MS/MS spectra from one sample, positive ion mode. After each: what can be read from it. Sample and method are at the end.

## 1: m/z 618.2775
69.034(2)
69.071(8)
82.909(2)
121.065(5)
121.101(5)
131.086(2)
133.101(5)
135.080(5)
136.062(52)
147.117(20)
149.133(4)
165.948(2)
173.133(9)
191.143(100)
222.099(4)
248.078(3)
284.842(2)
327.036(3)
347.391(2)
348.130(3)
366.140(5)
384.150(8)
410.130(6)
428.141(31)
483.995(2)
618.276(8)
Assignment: Tentative composition C28H44NO14+. This scan alone may not settle the call. It comes off at 292 s.
Annotated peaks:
618.276: C28H44NO14+ precursor
428.141: C15H26NO13+
410.130: C15H24NO12+
384.150: C14H26NO11+
366.140: C14H24NO10+
191.143: C13H19O+
173.133: C13H17+
147.117: C11H15+
135.080: C9H11O+
133.101: C10H13+
121.101: C9H13+
121.065: C8H9O+
69.071: C5H9+

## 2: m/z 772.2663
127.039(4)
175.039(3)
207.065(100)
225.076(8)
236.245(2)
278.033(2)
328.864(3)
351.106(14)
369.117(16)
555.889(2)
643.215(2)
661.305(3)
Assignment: Ion C34H46NO19+, likely [M+NH4]+ of C34H42O19; structure open. Likely class: Cinnamic acids and derivatives. It comes off at 291 s.
Ranked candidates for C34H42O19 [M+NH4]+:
3',6-Disinapoylsucrose, COc1cc(C=CC(=O)OCC2OC(OC3(CO)OC(CO)C(O)C3OC(=O)C=Cc3cc(OC)c(O)c(OC)c3)C(O)C(O)C2O)cc(OC)c1O 0.07
Sibiricose A4, COc1cc(C=CC(=O)OC2C(CO)OC(OC3(CO)OC(CO)C(O)C3OC(=O)C=Cc3cc(OC)c(O)c(OC)c3)C(O)C2O)cc(OC)c1O 0.06
COc1cc(C=CC(=O)OCC2OC(CO)(OC3OC(CO)C(O)C(OC(=O)C=Cc4cc(OC)c(O)c(OC)c4)C3O)C(O)C2O)cc(OC)c1O 0.05
1,2-Disinapoylgentiobiose, COc1cc(C=CC(=O)OC2OC(COC3OC(CO)C(O)C(O)C3O)C(O)C(O)C2OC(=O)C=Cc2cc(OC)c(O)c(OC)c2)cc(OC)c1O 0.04
COc1cc(C=CC(=O)OC2C(OC3(CO)OC(CO)C(O)C3OC(=O)C=Cc3cc(OC)c(O)c(OC)c3)OC(CO)C(O)C2O)cc(OC)c1O 0.04
not listed 0.74
Annotated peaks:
369.117: C17H21O9+
351.106: C17H19O8+
225.076: C11H13O5+
207.065: C11H11O4+

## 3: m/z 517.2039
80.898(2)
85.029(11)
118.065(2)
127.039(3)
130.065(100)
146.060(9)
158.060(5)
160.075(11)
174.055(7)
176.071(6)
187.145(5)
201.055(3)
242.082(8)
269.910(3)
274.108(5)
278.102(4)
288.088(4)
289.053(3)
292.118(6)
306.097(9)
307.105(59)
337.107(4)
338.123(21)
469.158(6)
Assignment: [M+NH4]+ of C22H29NO12; a weak lead is O=C(O)Cc1cn(C2OC(CO)C(O)C(O)C2OC2OC(CO)C(O)C(O)C2O)c2ccccc12 or something close to it. It comes off at 293 s.
Annotated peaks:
338.123: C16H20NO7+
337.107: C20H17O5+
307.105: C15H17NO6+•
306.097: C15H16NO6+
292.118: C15H18NO5+
274.108: C15H16NO4+
242.082: C14H12NO3+
187.145: C9H19N2O2+
176.071: C10H10NO2+
174.055: C10H8NO2+
160.075: C10H10NO+
158.060: C10H8NO+
146.060: C9H8NO+
130.065: C9H8N+
85.029: C4H5O2+

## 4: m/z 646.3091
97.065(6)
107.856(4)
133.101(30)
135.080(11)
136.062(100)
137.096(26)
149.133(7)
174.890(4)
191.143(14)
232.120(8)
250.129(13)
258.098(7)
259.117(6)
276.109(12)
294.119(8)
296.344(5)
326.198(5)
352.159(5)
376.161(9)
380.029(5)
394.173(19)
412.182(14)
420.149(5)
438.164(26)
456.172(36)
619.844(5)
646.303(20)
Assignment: Tentative composition C31H44N5O10+. It comes off at 293 s.
Annotated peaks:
646.303: C31H44N5O10+ precursor
456.172: C18H26N5O9+
438.164: C18H24N5O8+
412.182: C17H26N5O7+
259.117: C12H19O6+
250.129: C10H20NO6+
232.120: C11H14N5O+
191.143: C13H19O+
149.133: C11H17+
137.096: C9H13O+
136.062: C5H6N5+
135.080: C9H11O+
133.101: C10H13+
97.065: C6H9O+

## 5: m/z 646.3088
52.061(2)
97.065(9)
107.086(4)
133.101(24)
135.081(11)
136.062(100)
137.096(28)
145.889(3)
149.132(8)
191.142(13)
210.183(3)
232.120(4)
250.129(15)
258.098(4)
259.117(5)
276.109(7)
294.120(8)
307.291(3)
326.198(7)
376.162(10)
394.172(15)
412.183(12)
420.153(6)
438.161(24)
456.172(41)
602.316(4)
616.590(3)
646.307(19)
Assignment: Tentative composition C31H44N5O10+. It comes off at 292 s.
Annotated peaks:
646.307: C31H44N5O10+ precursor
602.316: C30H44N5O8+ (CO2 lost)
456.172: C18H26N5O9+
438.161: C18H24N5O8+
420.153: C18H22N5O7+
412.183: C17H26N5O7+
259.117: C12H19O6+
232.120: C11H14N5O+
191.142: C11H17N3+•
149.132: C11H17+
137.096: C9H13O+
136.062: C5H6N5+
135.081: C9H11O+
133.101: C10H13+
107.086: C8H11+
97.065: C6H9O+

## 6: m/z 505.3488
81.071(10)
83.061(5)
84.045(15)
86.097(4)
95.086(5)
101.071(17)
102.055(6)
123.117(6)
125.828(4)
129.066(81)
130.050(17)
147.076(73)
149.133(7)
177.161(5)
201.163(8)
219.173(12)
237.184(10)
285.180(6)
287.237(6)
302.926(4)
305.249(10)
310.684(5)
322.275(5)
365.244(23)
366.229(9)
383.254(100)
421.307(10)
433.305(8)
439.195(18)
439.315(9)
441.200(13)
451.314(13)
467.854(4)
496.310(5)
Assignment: Low-mass fragments fit 149.133 C11H17+, 147.076 C5H11N2O3+, 130.050 C5H8NO3+, 129.066 C5H9N2O2+, 123.117 C9H15+, 102.055 C4H8NO2+, 101.071 C4H9N2O+, 95.086 C7H11+, 84.045 C4H6NO+, 83.061 C4H7N2+, 81.071 C6H9+. Formula candidates: C25H49N2O8+, score 0.19. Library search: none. It comes off at 290 s.

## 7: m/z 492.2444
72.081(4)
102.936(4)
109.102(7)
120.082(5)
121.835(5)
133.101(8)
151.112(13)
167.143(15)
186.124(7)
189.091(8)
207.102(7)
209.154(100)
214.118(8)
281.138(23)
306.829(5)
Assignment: Ion C22H38NO11+, likely [M+NH4]+ of C22H34O11; structure open. This scan alone may not settle the call. It comes off at 293 s.
Annotated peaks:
281.138: C15H21O5+
209.154: C13H21O2+
207.102: C12H15O3+
189.091: C12H13O2+
167.143: C11H19O+
151.112: C10H15O+
133.101: C10H13+
109.102: C8H13+

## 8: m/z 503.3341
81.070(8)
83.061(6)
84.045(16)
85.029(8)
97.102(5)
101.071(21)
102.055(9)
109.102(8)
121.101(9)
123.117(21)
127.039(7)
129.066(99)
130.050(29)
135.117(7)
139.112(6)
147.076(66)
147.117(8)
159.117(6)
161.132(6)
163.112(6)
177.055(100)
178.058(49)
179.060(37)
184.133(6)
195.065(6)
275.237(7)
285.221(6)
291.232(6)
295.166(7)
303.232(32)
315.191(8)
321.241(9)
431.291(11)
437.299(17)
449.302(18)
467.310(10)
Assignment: Ion C25H47N2O8+, likely [M+H]+ of C25H46N2O8; structure open. It comes off at 295 s.
Annotated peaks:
467.310: C25H43N2O6+ (2 H2O lost)
449.302: C25H41N2O5+ (3 H2O lost)
431.291: C25H39N2O4+ (H8O4 lost)
321.241: C20H33O3+
315.191: C15H27N2O5+
291.232: C19H31O2+
275.237: C19H31O+
195.065: C10H11O4+
184.133: C10H18NO2+
179.060: C12H7N2+
177.055: C10H9O3+
163.112: C11H15O+
161.132: C12H17+
159.117: C12H15+
147.117: C11H15+
147.076: C5H11N2O3+
139.112: C9H15O+
135.117: C10H15+
130.050: C5H8NO3+
129.066: C5H9N2O2+
127.039: C6H7O3+
123.117: C9H15+
121.101: C9H13+
109.102: C8H13+
102.055: C4H8NO2+
101.071: C4H9N2O+
97.102: C7H13+
85.029: C4H5O2+
84.045: C4H6NO+
83.061: C4H7N2+
81.070: C6H9+

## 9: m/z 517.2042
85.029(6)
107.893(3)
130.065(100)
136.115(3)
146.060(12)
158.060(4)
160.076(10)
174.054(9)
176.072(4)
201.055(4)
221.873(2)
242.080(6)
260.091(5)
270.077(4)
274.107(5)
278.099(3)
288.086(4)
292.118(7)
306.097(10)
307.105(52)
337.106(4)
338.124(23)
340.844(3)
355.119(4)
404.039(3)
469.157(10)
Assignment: [M+NH4]+ of C22H29NO12; a weak lead is O=C(O)Cc1cn(C2OC(CO)C(O)C(O)C2OC2OC(CO)C(O)C(O)C2O)c2ccccc12 or something close to it. It comes off at 292 s.
Annotated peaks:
355.119: C20H19O6+
338.124: C16H20NO7+
337.106: C20H17O5+
307.105: C15H17NO6+•
306.097: C15H16NO6+
292.118: C15H18NO5+
274.107: C15H16NO4+
270.077: C15H12NO4+
260.091: C14H14NO4+
242.080: C14H12NO3+
201.055: C12H9O3+
176.072: C10H10NO2+
174.054: C10H8NO2+
160.076: C10H10NO+
146.060: C9H8NO+
130.065: C9H8N+
85.029: C4H5O2+

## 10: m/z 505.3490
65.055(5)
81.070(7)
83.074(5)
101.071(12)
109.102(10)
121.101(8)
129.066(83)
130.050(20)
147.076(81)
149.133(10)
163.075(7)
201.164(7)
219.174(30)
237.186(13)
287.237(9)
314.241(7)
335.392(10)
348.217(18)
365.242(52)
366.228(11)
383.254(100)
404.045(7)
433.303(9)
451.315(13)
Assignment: Tentative composition C25H49N2O8+. Another ion of the same compound would help confirm this. It comes off at 293 s.
Annotated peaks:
237.186: C15H25O2+
219.174: C15H23O+
201.164: C15H21+
163.075: C10H11O2+
149.133: C11H17+
147.076: C5H11N2O3+
130.050: C5H8NO3+
129.066: C5H9N2O2+
121.101: C9H13+
109.102: C8H13+
101.071: C4H9N2O+
81.070: C6H9+

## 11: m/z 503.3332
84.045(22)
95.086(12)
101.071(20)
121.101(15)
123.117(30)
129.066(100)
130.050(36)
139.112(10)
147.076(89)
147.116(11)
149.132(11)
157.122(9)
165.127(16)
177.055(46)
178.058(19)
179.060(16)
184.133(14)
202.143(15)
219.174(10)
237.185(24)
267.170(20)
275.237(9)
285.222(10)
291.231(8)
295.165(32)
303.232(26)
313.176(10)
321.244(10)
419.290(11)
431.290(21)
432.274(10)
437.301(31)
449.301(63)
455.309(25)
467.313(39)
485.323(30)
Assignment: Ion C25H47N2O8+, likely [M+H]+ of C25H46N2O8; structure open. It comes off at 294 s.
Annotated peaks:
485.323: C25H45N2O7+ (H2O lost)
467.313: C25H43N2O6+ (2 H2O lost)
449.301: C25H41N2O5+ (3 H2O lost)
437.301: C24H41N2O5+ (CH6O3 lost)
432.274: C25H38NO5+ (H9NO3 lost)
431.290: C25H39N2O4+ (H8O4 lost)
419.290: C24H39N2O4+ (CH8O4 lost)
321.244: C20H33O3+
313.176: C15H25N2O5+
291.231: C19H31O2+
275.237: C19H31O+
267.170: C14H23N2O3+
237.185: C15H25O2+
219.174: C15H23O+
202.143: C10H20NO3+
184.133: C10H18NO2+
179.060: C12H7N2+
177.055: C10H9O3+
165.127: C11H17O+
157.122: C9H17O2+
149.132: C11H17+
147.116: C11H15+
147.076: C5H11N2O3+
139.112: C9H15O+
130.050: C5H8NO3+
129.066: C5H9N2O2+
123.117: C9H15+
121.101: C9H13+
101.071: C4H9N2O+
95.086: C7H11+
84.045: C4H6NO+

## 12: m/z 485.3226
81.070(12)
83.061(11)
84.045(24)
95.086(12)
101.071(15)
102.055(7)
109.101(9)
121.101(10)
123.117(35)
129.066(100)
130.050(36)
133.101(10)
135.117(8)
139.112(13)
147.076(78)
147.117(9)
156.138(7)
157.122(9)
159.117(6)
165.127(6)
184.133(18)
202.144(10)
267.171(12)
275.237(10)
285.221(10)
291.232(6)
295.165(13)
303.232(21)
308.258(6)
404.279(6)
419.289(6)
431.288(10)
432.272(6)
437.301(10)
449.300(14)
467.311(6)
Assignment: Ion C25H45N2O7+, likely [M+H]+ of C25H44N2O7; structure open. Likely class: Carboxylic acids and derivatives. It comes off at 294 s.
Annotated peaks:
467.311: C25H43N2O6+ (H2O lost)
449.300: C25H41N2O5+ (2 H2O lost)
437.301: C24H41N2O5+ (CH4O2 lost)
404.279: C24H38NO4+ (CH7NO3 lost)
308.258: C19H34NO2+
303.232: C20H31O2+
295.165: C15H23N2O4+
291.232: C19H31O2+
275.237: C19H31O+
267.171: C14H23N2O3+
202.144: C10H20NO3+
184.133: C10H18NO2+
165.127: C11H17O+
159.117: C12H15+
157.122: C9H17O2+
156.138: C9H18NO+
147.117: C11H15+
147.076: C5H11N2O3+
139.112: C9H15O+
135.117: C10H15+
133.101: C10H13+
130.050: C5H8NO3+
129.066: C5H9N2O2+
123.117: C9H15+
121.101: C9H13+
109.101: C8H13+
102.055: C4H8NO2+
101.071: C4H9N2O+
95.086: C7H11+
84.045: C4H6NO+
83.061: C4H7N2+
81.070: C6H9+

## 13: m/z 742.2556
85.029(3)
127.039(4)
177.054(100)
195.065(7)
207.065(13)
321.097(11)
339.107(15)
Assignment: [M+NH4]+ of C33H40O18; a weak lead is COc1cc(C=CC(=O)OC2C(O)C(CO)OC(OC3(CO)OC(COC(=O)C=Cc4cc(OC)c(O)c(OC)c4)C(O)C3O)C2O)ccc1O or something close to it. Likely class: Cinnamic acids and derivatives. It comes off at 295 s.
Annotated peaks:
339.107: C16H19O8+
321.097: C16H17O7+
207.065: C11H11O4+
195.065: C10H11O4+
177.054: C10H9O3+

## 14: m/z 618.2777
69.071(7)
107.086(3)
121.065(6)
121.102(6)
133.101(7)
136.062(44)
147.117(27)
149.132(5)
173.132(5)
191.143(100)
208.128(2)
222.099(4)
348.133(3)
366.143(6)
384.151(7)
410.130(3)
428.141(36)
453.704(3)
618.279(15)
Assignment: Tentative composition C28H44NO14+. This scan alone may not settle the call. It comes off at 292 s.
Annotated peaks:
618.279: C28H44NO14+ precursor
428.141: C15H26NO13+
384.151: C14H26NO11+
191.143: C13H19O+
173.132: C13H17+
149.132: C11H17+
147.117: C11H15+
133.101: C10H13+
121.102: C9H13+
121.065: C8H9O+
69.071: C5H9+

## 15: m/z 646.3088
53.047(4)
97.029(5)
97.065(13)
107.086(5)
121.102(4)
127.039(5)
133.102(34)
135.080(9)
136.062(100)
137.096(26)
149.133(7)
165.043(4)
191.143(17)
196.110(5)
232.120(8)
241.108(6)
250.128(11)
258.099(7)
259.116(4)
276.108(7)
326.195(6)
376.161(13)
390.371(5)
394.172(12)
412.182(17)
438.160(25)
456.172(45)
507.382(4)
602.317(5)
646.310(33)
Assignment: Tentative composition C31H44N5O10+. It comes off at 294 s.
Annotated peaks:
646.310: C31H44N5O10+ precursor
602.317: C30H44N5O8+ (CO2 lost)
456.172: C18H26N5O9+
438.160: C18H24N5O8+
412.182: C17H26N5O7+
326.195: C17H28NO5+
258.099: C12H12N5O2+
250.128: C10H20NO6+
232.120: C11H14N5O+
191.143: C13H19O+
149.133: C11H17+
137.096: C9H13O+
136.062: C5H6N5+
135.080: C9H11O+
133.102: C10H13+
127.039: C6H7O3+
121.102: C9H13+
107.086: C8H11+
97.065: C6H9O+
97.029: C5H5O2+

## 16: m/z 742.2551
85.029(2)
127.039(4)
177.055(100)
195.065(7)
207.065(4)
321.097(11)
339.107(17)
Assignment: [M+NH4]+ of C33H40O18; a weak lead is COc1cc(C=CC(=O)OC2C(O)C(CO)OC(OC3(CO)OC(COC(=O)C=Cc4cc(OC)c(O)c(OC)c4)C(O)C3O)C2O)ccc1O or something close to it. It comes off at 296 s.
Annotated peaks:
339.107: C16H19O8+
321.097: C16H17O7+
195.065: C10H11O4+
177.055: C10H9O3+

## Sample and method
Sample origin: Brassica oleracea
MS platform: Orbitrap Fusion
Material: leaf
Setting: botanical garden, adult live plants
Dataset: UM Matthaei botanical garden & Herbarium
